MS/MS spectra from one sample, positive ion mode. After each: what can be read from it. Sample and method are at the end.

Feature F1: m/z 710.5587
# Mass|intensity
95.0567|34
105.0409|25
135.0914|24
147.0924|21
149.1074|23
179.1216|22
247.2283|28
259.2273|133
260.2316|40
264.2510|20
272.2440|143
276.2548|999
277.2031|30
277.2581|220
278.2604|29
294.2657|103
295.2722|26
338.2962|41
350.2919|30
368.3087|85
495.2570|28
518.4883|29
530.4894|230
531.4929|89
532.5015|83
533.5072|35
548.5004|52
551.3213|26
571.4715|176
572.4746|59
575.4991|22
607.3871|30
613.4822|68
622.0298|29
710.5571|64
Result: Probably HexCer 35:3;O2, C41H75NO8, as [M+H]+. This scan alone may not settle the call. RT 7.1 min.
Peaks: 259.2273: C15H31O3+; 276.2548: C15H34NO3+; 613.4822: C39H65O5+ (C2H11NO3 lost); 710.5571: precursor

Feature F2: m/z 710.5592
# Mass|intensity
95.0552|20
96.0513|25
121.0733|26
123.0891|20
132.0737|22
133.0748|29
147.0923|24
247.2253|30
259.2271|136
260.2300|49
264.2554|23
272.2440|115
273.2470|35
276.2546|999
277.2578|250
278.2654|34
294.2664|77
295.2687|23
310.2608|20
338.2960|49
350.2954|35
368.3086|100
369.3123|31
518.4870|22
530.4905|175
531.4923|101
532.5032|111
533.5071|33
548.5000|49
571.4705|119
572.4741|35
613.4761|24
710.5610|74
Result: Probably HexCer 35:3;O2, C41H75NO8, as [M+H]+. This scan alone may not settle the call. RT 7.1 min.
Peaks: 259.2271: C15H31O3+; 276.2546: C15H34NO3+; 368.3086: C26H40O+•; 531.4923: C39H63+ (C2H13NO8 lost); 532.5032: C39H64+•; 710.5610: precursor

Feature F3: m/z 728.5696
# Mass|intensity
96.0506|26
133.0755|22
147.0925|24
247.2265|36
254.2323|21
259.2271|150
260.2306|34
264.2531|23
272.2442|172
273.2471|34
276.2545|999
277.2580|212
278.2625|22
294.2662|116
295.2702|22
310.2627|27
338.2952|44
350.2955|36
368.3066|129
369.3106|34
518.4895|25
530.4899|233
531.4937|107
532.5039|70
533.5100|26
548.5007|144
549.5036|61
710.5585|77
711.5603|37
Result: Probably HexCer 35:2;O3, C41H77NO9, as [M+H]+. This scan alone may not settle the call. RT 7.1 min.
Peaks: 259.2271: C15H31O3+; 276.2545: C15H34NO3+; 368.3066: C26H40O+•; 548.5007: C35H66NO3+ (C6H12O6 lost); 710.5585: C41H76NO8+ (H2O lost)

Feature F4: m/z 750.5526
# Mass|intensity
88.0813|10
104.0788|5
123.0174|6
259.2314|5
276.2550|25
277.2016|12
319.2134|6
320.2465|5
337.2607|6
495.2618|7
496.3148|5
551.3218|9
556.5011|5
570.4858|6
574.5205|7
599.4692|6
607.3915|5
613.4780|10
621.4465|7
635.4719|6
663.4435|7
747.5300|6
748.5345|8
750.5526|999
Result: Best ion formula, uncertain: C41H77NNaO9+. This scan alone may not settle the call. RT 7.2 min.

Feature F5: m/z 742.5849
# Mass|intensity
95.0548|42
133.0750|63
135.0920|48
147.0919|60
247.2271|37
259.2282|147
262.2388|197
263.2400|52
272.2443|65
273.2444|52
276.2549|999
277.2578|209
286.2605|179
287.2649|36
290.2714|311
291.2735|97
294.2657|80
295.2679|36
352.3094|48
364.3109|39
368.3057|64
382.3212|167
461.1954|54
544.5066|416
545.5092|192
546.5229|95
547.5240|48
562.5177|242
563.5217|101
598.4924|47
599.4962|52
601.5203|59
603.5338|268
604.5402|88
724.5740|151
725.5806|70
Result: Best ion formula, uncertain: C42H80NO9+. RT 7.3 min.
Peaks: 259.2282: C15H31O3+; 262.2388: C14H32NO3+; 382.3212: C27H42O+•; 546.5229: C36H68NO2+ (C6H12O7 lost); 547.5240: C40H67+ (C2H13NO9 lost); 562.5177: C36H68NO3+ (C6H12O6 lost); 601.5203: C39H69O4+ (C3H11NO5 lost); 603.5338: C39H71O4+ (C3H9NO5 lost); 724.5740: C42H78NO8+ (H2O lost)

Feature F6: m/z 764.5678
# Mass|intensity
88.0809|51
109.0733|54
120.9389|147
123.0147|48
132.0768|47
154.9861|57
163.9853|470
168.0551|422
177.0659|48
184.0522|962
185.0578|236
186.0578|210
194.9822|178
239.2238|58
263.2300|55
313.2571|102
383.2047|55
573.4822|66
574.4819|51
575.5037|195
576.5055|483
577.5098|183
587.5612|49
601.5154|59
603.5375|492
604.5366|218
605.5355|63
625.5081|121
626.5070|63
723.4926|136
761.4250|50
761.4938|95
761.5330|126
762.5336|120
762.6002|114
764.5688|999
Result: Best ion formula, uncertain: C42H79NNaO9+. Another ion of the same compound would help confirm this. RT 7.4 min.

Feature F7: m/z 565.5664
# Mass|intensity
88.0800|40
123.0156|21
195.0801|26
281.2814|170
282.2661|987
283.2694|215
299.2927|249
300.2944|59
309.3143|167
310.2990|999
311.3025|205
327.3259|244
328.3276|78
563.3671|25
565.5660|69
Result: Candidate ion formulas, none certain: C36H73N2O2+ (score 0.50, explains 46%). If right, neutral C36H72N2O2, [M+H]+. Under C36H73N2O2+: peaks explained: 327.3259 C21H43O2+, 309.3143 C21H41O+. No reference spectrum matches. RT 7.4 min.

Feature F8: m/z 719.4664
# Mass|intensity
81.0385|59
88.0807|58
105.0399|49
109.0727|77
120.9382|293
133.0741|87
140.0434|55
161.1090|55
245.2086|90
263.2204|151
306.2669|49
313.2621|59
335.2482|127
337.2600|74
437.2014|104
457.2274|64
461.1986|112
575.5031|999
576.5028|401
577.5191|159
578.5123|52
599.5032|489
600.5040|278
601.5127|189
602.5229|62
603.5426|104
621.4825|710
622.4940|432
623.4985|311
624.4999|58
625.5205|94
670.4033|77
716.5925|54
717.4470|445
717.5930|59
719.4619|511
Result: Probably PA 36:4, C39H69O8P, as [M+Na]+. This scan alone may not settle the call. RT 7.4 min.
Peaks: 263.2204: C14H31O4+; 577.5191: C37H69O4+ (C2NaO4P lost); 599.5032: C37H68NaO4+ (C2HO4P lost); 621.4825: C39H66NaO4+ (H3PO4 lost); 622.4940: C39H67NaO4+•; 623.4985: C39H68NaO4+ (HO4P lost); 719.4619: precursor

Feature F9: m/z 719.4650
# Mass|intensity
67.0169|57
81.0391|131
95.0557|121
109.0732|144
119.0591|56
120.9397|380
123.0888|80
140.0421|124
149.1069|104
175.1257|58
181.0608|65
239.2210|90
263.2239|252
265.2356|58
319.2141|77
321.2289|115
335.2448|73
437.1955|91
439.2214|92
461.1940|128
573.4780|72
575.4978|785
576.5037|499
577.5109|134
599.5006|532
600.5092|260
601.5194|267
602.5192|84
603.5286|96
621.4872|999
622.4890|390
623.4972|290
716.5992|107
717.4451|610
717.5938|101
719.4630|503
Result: C39H69NaO8P+; most likely C39H69O8P as [M+Na]+. No structure assigned. RT 7.4 min.

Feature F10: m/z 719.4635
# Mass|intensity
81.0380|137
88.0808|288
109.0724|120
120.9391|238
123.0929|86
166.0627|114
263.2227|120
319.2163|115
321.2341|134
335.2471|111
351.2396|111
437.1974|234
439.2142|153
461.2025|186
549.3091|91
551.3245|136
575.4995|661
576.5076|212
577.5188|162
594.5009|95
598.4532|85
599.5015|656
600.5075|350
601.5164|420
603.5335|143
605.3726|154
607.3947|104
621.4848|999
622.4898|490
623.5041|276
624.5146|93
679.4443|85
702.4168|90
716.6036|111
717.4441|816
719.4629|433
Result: Probably PA 36:4, C39H69O8P, as [M+Na]+. RT 7.5 min.

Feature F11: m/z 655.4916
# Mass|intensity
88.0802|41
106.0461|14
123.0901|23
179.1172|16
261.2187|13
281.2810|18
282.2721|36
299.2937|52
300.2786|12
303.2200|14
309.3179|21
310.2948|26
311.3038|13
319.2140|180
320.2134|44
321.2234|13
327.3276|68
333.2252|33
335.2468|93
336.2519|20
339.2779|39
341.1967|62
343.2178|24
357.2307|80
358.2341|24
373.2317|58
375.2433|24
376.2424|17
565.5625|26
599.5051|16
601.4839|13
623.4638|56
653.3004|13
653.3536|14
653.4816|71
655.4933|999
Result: Neutral losses: CH4O to 623.4638. Formula: undetermined. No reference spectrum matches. RT 7.5 min.

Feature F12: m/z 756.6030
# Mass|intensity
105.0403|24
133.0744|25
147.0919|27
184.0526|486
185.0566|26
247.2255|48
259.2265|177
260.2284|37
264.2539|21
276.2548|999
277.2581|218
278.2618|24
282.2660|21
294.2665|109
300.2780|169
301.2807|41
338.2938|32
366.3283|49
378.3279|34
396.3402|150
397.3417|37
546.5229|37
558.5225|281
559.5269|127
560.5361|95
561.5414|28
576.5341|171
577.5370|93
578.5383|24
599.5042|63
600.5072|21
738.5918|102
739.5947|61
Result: Probably HexCer 37:2;O3, C43H81NO9, as [M+H]+. This scan alone may not settle the call. RT 7.5 min.
Peaks: 184.0526: C12H8O2+•; 247.2255: C14H31O3+; 259.2265: C15H31O3+; 276.2548: C15H34NO3+; 396.3402: C28H44O+•; 558.5225: C37H68NO2+ (C6H14O7 lost); 576.5341: C37H70NO3+ (C6H12O6 lost); 577.5370: C41H69O+ (C2H13NO8 lost); 738.5918: C43H80NO8+ (H2O lost)

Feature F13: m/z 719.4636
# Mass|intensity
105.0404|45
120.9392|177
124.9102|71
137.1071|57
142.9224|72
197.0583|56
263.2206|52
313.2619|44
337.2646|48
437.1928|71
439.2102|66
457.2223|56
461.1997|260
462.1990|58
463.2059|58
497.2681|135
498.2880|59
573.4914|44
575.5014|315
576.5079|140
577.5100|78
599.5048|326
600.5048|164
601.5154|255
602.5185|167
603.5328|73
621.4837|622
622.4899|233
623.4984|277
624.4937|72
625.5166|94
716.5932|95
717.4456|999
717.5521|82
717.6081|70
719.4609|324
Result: Best ion formula, uncertain: C39H69NaO8P+. RT 7.6 min.

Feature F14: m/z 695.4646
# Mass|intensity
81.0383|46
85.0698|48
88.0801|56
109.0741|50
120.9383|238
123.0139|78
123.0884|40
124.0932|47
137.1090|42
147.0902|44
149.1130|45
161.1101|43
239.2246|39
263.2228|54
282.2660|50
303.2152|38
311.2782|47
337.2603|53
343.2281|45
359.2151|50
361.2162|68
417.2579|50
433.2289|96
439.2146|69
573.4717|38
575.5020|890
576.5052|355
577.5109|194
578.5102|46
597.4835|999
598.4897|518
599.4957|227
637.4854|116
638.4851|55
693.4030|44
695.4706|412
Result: Probably PA 34:2, C37H69O8P, as [M+Na]+. RT 7.6 min.
Peaks: 263.2228: C14H31O4+; 343.2281: C22H31O3+; 361.2162: C25H29O2+; 575.5020: C35H68NaO4+ (C2HO4P lost); 597.4835: C37H66NaO4+ (H3PO4 lost)

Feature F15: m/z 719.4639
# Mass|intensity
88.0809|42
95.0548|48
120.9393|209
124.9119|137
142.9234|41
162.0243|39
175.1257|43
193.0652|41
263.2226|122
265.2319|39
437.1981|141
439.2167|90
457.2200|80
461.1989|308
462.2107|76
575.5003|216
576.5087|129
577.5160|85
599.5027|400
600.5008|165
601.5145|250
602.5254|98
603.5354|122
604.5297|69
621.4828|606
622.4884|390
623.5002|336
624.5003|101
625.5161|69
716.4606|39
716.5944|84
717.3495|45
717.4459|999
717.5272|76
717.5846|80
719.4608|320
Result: Composition C39H69NaO8P+; not identified further. RT 7.7 min.

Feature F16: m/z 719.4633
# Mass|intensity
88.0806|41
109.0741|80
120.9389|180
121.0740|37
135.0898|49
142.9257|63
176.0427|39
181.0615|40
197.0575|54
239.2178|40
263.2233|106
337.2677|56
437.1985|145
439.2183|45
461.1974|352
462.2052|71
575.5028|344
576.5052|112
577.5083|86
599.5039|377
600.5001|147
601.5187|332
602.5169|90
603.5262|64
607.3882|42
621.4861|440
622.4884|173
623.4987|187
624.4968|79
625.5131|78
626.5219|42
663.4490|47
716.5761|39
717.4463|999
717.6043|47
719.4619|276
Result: Best ion formula, uncertain: C39H69NaO8P+. RT 7.7 min.

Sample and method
Source: Chlorophyllum rachodes
Mass spectrometer: impact HD
Sample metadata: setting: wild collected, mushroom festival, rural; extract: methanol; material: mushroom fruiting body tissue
Title: Mount Pisgah Mushrooms 2019 Samples
Repository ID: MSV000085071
